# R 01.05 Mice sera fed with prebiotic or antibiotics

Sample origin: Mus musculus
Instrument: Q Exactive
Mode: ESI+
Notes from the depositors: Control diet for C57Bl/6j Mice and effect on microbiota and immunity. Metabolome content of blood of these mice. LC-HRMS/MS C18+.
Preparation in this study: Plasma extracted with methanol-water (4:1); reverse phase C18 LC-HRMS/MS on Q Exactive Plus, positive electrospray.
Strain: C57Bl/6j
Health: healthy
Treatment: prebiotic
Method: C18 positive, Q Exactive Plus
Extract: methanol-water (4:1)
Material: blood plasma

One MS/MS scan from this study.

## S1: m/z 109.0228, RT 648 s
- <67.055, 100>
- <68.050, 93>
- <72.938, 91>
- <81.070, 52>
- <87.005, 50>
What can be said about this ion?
Reads as inorganic or metal-containing ion. This scan alone may not settle the call.
